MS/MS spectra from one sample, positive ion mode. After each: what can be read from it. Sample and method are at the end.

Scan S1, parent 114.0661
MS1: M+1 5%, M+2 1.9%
[44.049, 12%] (C2H6N+ (loss of C2H2N2O)) | [72.044, 1%] (C3H6NO+ (loss of CH2N2)) | [86.071, 6%] (C3H8N3+ (loss of CO)) | [114.066, 100%] (precursor).
What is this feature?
Likely formula C4H7N3O ([M+H]+, ion C4H8N3O+). Estimated probability 0.78. Retention time: 1.2 min. Collision energy 35.
Possible structures for C4H7N3O [M+H]+ (probability): Creatinine, CN1CC(=O)NC1=N 0.36; other 0.64

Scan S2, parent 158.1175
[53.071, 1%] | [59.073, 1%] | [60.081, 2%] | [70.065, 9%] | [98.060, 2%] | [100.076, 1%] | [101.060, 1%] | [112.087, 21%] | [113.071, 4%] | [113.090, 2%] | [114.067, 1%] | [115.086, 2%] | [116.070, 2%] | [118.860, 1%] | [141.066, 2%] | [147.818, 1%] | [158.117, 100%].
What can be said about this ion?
Likely formula C8H15NO2 ([M+H]+, ion C8H16NO2+). The spectrum may be mixed. Retention time: 1.1 min. Collision energy 35.

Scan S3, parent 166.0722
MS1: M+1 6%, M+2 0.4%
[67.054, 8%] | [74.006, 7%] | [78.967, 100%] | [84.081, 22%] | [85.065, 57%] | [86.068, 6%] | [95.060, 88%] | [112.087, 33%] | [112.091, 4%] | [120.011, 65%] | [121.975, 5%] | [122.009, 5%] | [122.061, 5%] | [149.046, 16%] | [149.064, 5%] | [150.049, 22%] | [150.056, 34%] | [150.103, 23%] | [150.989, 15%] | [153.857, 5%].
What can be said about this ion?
Ion formula C6H8N5O+; adduct and structure open. A better scan would help confirm this. Much of the strong signal is not assigned to this ion. Retention time: 1.2 min. Collision energy 35.

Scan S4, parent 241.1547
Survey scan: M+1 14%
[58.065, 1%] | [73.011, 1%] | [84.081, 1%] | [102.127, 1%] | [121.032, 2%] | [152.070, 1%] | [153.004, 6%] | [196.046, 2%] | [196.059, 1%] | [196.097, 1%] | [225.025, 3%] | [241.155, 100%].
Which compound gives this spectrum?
Ion formula probably C12H21N2O3+. A better scan would help confirm this. Retention time: 1.2 min. Collision energy 35.

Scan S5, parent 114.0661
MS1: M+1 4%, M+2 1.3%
[44.049, 13%] (C2H6N+ (loss of C2H2N2O)) | [72.044, 1%] (C3H6NO+ (loss of CH2N2)) | [86.071, 6%] (C3H8N3+ (loss of CO)) | [114.066, 100%] (precursor).
Identity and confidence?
Likely formula C4H7N3O ([M+H]+, ion C4H8N3O+). Estimated probability 0.79. Retention time: 1.2 min. Collision energy 35.
Possible structures for C4H7N3O [M+H]+ (probability): Creatinine, CN1CC(=O)NC1=N 0.36; other 0.64

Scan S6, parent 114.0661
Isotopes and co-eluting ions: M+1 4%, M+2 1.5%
[44.049, 12%] (C2H6N+ (loss of C2H2N2O)) | [72.044, 1%] (C3H6NO+ (loss of CH2N2)) | [86.071, 6%] (C3H8N3+ (loss of CO)) | [114.066, 100%] (precursor).
Identity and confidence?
Likely formula C4H7N3O ([M+H]+, ion C4H8N3O+). Estimated probability 0.79. Retention time: 1.2 min. Collision energy 35.
Possible structures for C4H7N3O [M+H]+ (probability): Creatinine, CN1CC(=O)NC1=N 0.36; other 0.64

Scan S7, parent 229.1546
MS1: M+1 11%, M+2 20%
[60.044, 3%] | [70.065, 3%] | [84.081, 22%] (C5H10N+ (loss of C6H11NO3)) | [100.076, 100%] (C5H10NO+ (loss of C6H11NO2)) | [101.079, 5%] | [109.076, 4%] (C6H9N2+ (loss of C5H12O3)) | [114.091, 8%] (C6H12NO+ (loss of C5H9NO2)) | [126.102, 12%] | [127.087, 41%] (C6H11N2O+ (loss of C5H10O2)) | [128.070, 3%] | [129.102, 5%] (C6H13N2O+ (loss of C5H8O2)) | [130.086, 4%] (C6H12NO2+ (loss of C5H9NO)) | [143.090, 3%] | [144.113, 3%] | [167.118, 4%] | [172.097, 4%] | [172.108, 6%] | [185.129, 8%] (C9H17N2O2+ (loss of C2H4O)) | [189.124, 5%] (C8H17N2O3+ (loss of C3H4)) | [189.135, 5%] | [213.160, 6%] | [214.119, 12%].
What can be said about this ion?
Ion formula C11H21N2O3+; adduct and structure open. A better scan would help confirm this. Estimated probability 0.95. Retention time: 1.2 min. Collision energy 35.
Possible structures (probability): Tmap, CC(C(=O)N1CCCC1C(=O)[O-])[N+](C)(C)C as [M]+ 0.21; C[N+](C)(C)CCC(=O)N1CCCC1C(=O)O as [M]+ (in silico) 0.03; other 0.76

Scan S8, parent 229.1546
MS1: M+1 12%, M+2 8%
[58.065, 1%] (C3H8N+ (loss of C8H13NO3)) | [60.081, 2%] (C3H10N+ protonated trimethylamine) | [70.065, 2%] (C4H8N+ pyrrolinium (proline/pyrrolidine immonium)) | [100.076, 2%] (C5H10NO+ (loss of C6H11NO2)) | [114.055, 1%] (C5H8NO2+ (loss of C6H13NO)) | [124.076, 1%] (C7H10NO+ (loss of C4H11NO2)) | [140.998, 1%] | [142.086, 8%] (C7H12NO2+ (loss of C4H9NO)) | [143.090, 1%] | [170.081, 1%] (C8H12NO3+ (loss of C3H9N)) | [229.155, 100%] (precursor).
What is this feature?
[M]+ of C11H21N2O3, probably Tmap, CC(C(=O)N1CCCC1C(=O)[O-])[N+](C)(C)C. Likely class: Carboxylic acids and derivatives. Estimated probability 0.71. Retention time: 1.2 min. Collision energy 35.
Possible structures for C11H20N2O3 [M]+ (probability): Tmap, CC(C(=O)N1CCCC1C(=O)[O-])[N+](C)(C)C 0.71; other 0.29

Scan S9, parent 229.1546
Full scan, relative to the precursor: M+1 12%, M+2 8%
[84.081, 56%] (C5H10N+ (loss of C6H11NO3)) | [100.076, 72%] (C5H10NO+ (loss of C6H11NO2)) | [109.076, 7%] (C6H9N2+ (loss of C5H12O3)) | [114.091, 7%] (C6H12NO+ (loss of C5H9NO2)) | [116.071, 6%] (C5H10NO2+ (loss of C6H11NO)) | [126.091, 6%] (C7H12NO+ (loss of C4H9NO2)) | [126.103, 27%] | [127.087, 100%] (C6H11N2O+ (loss of C5H10O2)) | [129.102, 11%] (C6H13N2O+ (loss of C5H8O2)) | [130.086, 10%] (C6H12NO2+ (loss of C5H9NO)) | [140.998, 8%] | [142.086, 7%] (C7H12NO2+ (loss of C4H9NO)) | [143.089, 15%] | [167.118, 15%] (C9H15N2O+ (loss of C2H6O2)) | [168.113, 6%] | [171.113, 6%] (C8H15N2O2+ (loss of C3H6O)) | [172.097, 9%] (C8H14NO3+ (loss of C3H7N)) | [172.107, 10%] | [185.128, 27%] (C9H17N2O2+ (loss of C2H4O)) | [189.124, 16%] (C8H17N2O3+ (loss of C3H4)) | [189.135, 11%] | [214.119, 25%].
Annotation?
Ion formula C11H21N2O3+; adduct and structure open. A better scan would help confirm this. Estimated probability 0.95. Retention time: 1.2 min. Collision energy 35.
Possible structures (probability): Tmap, CC(C(=O)N1CCCC1C(=O)[O-])[N+](C)(C)C as [M]+ 0.21; C[N+](C)(C)CCC(=O)N1CCCC1C(=O)O as [M]+ (in silico) 0.03; other 0.76

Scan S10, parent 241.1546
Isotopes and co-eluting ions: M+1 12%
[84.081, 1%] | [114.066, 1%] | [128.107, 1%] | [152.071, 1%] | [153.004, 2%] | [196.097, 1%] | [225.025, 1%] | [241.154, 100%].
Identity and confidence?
Ion formula C12H21N2O3+; adduct and structure open. A better scan would help confirm this. Retention time: 1.2 min. Collision energy 35.

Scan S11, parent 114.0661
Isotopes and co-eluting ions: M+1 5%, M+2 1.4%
[44.049, 12%] (C2H6N+ (loss of C2H2N2O)) | [72.044, 1%] (C3H6NO+ (loss of CH2N2)) | [86.071, 7%] (C3H8N3+ (loss of CO)) | [114.066, 100%] (precursor).
Identity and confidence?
Likely formula C4H7N3O ([M+H]+, ion C4H8N3O+). Estimated probability 0.78. Retention time: 1.2 min. Collision energy 35.
Possible structures for C4H7N3O [M+H]+ (probability): Creatinine, CN1CC(=O)NC1=N 0.36; other 0.64

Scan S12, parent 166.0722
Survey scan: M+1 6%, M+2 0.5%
[85.065, 1%] | [124.050, 2%] (C5H6N3O+ (loss of CH2N2)) | [149.046, 6%] (C6H5N4O+ (loss of NH3)) | [166.072, 100%] (precursor).
What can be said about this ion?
Likely formula C6H7N5O ([M+H]+, ion C6H8N5O+). Estimated probability 0.88. Retention time: 1.2 min. Collision energy 35.
Possible structures for C6H7N5O [M+H]+ (probability): 7-MeG, Cn1cnc2nc(N)nc(O)c21 0.41; 9-Methylguanine, Cn1cnc2c(O)nc(N)nc21 0.14; 1-Methylguanine, Cn1c(N)nc2nc[nH]c2c1=O 0.08; other 0.37

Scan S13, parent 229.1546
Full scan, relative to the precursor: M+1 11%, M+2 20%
[60.081, 1%] (C3H10N+ (loss of C8H11NO3)) | [70.065, 3%] (C4H8N+ (loss of C7H13NO3)) | [100.076, 9%] (C5H10NO+ (loss of C6H11NO2)) | [114.055, 1%] (C5H8NO2+ (loss of C6H13NO)) | [114.091, 1%] (C6H12NO+ (loss of C5H9NO2)) | [124.076, 1%] (C7H10NO+ (loss of C4H11NO2)) | [142.086, 7%] (C7H12NO2+ (loss of C4H9NO)) | [170.081, 1%] (C8H12NO3+ (loss of C3H9N)) | [213.159, 1%] | [229.155, 100%] (precursor).
Annotation?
Tentatively Tmap, CC(C(=O)N1CCCC1C(=O)[O-])[N+](C)(C)C (C11H21N2O3, [M]+). Likely class: Carboxylic acids and derivatives. Estimated probability 0.67. Retention time: 1.2 min. Collision energy 35.
Possible structures for C11H20N2O3 [M]+ (probability): Tmap, CC(C(=O)N1CCCC1C(=O)[O-])[N+](C)(C)C 0.67; other 0.33

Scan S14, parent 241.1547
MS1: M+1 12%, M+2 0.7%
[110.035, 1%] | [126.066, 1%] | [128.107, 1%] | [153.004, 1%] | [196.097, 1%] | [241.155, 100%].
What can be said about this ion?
Ion formula probably C12H21N2O3+. A better scan would help confirm this. Retention time: 1.2 min. Collision energy 35.

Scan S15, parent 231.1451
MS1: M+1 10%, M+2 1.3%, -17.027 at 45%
[60.044, 5%] (C2H6NO+ (loss of C7H13N3O2)) | [84.081, 26%] (C5H10N+ (loss of C4H9N3O3)) | [100.076, 31%] (C5H10NO+ (loss of C4H9N3O2)) | [101.079, 23%] | [109.076, 4%] (C6H9N2+ (loss of C3H10N2O3)) | [126.103, 14%] (C6H12N3+ (loss of C3H7NO3)) | [127.087, 47%] (C6H11N2O+ (loss of C3H8N2O2)) | [128.071, 4%] (C6H10NO2+ (loss of C3H9N3O)) | [128.090, 4%] | [129.102, 8%] (C6H13N2O+ (loss of C3H6N2O2)) | [130.086, 5%] (C6H12NO2+ (loss of C3H7N3O)) | [144.113, 3%] (C6H14N3O+ (loss of C3H5NO2)) | [168.114, 4%] (C8H14N3O+ (loss of CH5NO2)) | [172.097, 5%] (C8H14NO3+ (loss of CH5N3)) | [172.108, 7%] (C7H14N3O2+ (loss of C2H5NO)) | [185.128, 4%] | [189.124, 7%] (C8H17N2O3+ (loss of CH2N2)) | [189.135, 6%] (C7H17N4O2+ (loss of C2H2O)) | [196.108, 3%] (C9H14N3O2+ (loss of H2O + NH3)) | [214.119, 12%] (C9H16N3O3+ (loss of NH3)) | [214.163, 3%] | [231.145, 100%] (precursor).
Which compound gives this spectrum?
Tentatively 2-acetamido-6-(diaminomethylideneamino)hexanoic acid, CC(=O)NC(CCCCN=C(N)N)C(=O)O (C9H18N4O3, [M+H]+). Likely class: Carboxylic acids and derivatives. Estimated probability 0.58. Retention time: 1.2 min. Collision energy 35.
Possible structures for C9H18N4O3 [M+H]+ (probability): 2-acetamido-6-(diaminomethylideneamino)hexanoic acid, CC(=O)NC(CCCCN=C(N)N)C(=O)O 0.58; other 0.42

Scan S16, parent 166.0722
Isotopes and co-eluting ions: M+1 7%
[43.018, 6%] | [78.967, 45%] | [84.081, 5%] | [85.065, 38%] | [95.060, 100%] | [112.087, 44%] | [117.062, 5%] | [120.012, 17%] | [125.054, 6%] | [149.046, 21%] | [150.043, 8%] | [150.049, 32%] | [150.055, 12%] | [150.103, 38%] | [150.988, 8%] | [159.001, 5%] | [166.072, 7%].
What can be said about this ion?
Ion formula C6H8N5O+; adduct and structure open. A better scan would help confirm this. Much of the strong signal is not assigned to this ion. Retention time: 1.2 min. Collision energy 35.

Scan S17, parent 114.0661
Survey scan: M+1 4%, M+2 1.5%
[44.049, 11%] (C2H6N+ (loss of C2H2N2O)) | [70.065, 1%] | [86.071, 7%] (C3H8N3+ (loss of CO)) | [114.066, 100%] (precursor).
Which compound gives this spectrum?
Likely formula C4H7N3O ([M+H]+, ion C4H8N3O+). Estimated probability 0.79. Retention time: 1.1 min. Collision energy 35.
Possible structures for C4H7N3O [M+H]+ (probability): Creatinine, CN1CC(=O)NC1=N 0.36; other 0.64

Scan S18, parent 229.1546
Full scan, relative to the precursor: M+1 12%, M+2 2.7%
[60.044, 8%] (C2H6NO+ (loss of C9H15NO2)) | [60.081, 11%] (C3H10N+ (loss of C8H11NO3)) | [70.065, 14%] (C4H8N+ (loss of C7H13NO3)) | [71.069, 8%] | [84.081, 69%] (C5H10N+ (loss of C6H11NO3)) | [100.076, 34%] (C5H10NO+ (loss of C6H11NO2)) | [109.076, 9%] (C6H9N2+ (loss of C5H12O3)) | [116.071, 11%] (C5H10NO2+ (loss of C6H11NO)) | [126.102, 34%] | [127.087, 100%] (C6H11N2O+ (loss of C5H10O2)) | [129.102, 12%] (C6H13N2O+ (loss of C5H8O2)) | [130.086, 8%] (C6H12NO2+ (loss of C5H9NO)) | [140.998, 19%] | [142.086, 19%] (C7H12NO2+ (loss of C4H9NO)) | [143.090, 39%] | [167.118, 23%] (C9H15N2O+ (loss of C2H6O2)) | [172.097, 11%] (C8H14NO3+ (loss of C3H7N)) | [172.108, 16%] | [185.128, 36%] (C9H17N2O2+ (loss of C2H4O)) | [189.124, 14%] (C8H17N2O3+ (loss of C3H4)) | [189.135, 14%] | [214.118, 27%].
Identity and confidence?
Ion formula C11H21N2O3+; adduct and structure open. A better scan would help confirm this. Estimated probability 0.95. Retention time: 1.1 min. Collision energy 35.
Possible structures (probability): Tmap, CC(C(=O)N1CCCC1C(=O)[O-])[N+](C)(C)C as [M]+ 0.21; C[N+](C)(C)CCC(=O)N1CCCC1C(=O)O as [M]+ (in silico) 0.03; other 0.76

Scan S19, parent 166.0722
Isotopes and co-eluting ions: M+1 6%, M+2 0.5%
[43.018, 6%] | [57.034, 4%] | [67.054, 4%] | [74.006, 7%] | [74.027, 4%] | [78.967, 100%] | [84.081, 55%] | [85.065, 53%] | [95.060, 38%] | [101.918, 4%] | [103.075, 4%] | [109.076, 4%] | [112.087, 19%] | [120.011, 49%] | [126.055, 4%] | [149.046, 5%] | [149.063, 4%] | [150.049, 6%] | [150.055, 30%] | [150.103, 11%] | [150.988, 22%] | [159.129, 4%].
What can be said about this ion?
Ion formula C6H8N5O+; adduct and structure open. A better scan would help confirm this. Much of the strong signal is not assigned to this ion. Retention time: 1.2 min. Collision energy 35.

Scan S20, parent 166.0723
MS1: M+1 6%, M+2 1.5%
[85.065, 1%] | [124.051, 1%] (C5H6N3O+ (loss of CH2N2)) | [149.046, 5%] (C6H5N4O+ (loss of NH3)) | [159.137, 1%] | [166.072, 100%] (precursor).
Annotation?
[M+H]+ of C6H7N5O; a weak lead is 7-MeG, Cn1cnc2nc(N)nc(O)c21 or something close to it. Estimated probability 0.52. Retention time: 1.2 min. Collision energy 35.
Possible structures for C6H7N5O [M+H]+ (probability): 7-MeG, Cn1cnc2nc(N)nc(O)c21 0.41; 9-Methylguanine, Cn1cnc2c(O)nc(N)nc21 0.25; 2-Pyrazinoylguanidine, NC(N)=NC(=O)c1cnccn1 0.07; other 0.27

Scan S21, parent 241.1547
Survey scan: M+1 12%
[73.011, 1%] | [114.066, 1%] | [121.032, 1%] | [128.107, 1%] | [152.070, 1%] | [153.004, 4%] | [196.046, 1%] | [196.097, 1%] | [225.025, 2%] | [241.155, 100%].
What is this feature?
Ion formula probably C12H21N2O3+. A better scan would help confirm this. Retention time: 1.2 min. Collision energy 35.

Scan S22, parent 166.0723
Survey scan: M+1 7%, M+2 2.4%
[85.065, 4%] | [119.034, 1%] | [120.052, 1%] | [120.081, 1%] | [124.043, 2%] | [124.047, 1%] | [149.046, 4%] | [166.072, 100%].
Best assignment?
Ion formula C6H8N5O+; adduct and structure open. A better scan would help confirm this. Retention time: 1.2 min. Collision energy 35.

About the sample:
Mass spectrometer: Thermo Orbitrap Exploris 480
Study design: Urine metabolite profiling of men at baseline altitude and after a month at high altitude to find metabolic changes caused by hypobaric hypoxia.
Run type: pooled QC
Run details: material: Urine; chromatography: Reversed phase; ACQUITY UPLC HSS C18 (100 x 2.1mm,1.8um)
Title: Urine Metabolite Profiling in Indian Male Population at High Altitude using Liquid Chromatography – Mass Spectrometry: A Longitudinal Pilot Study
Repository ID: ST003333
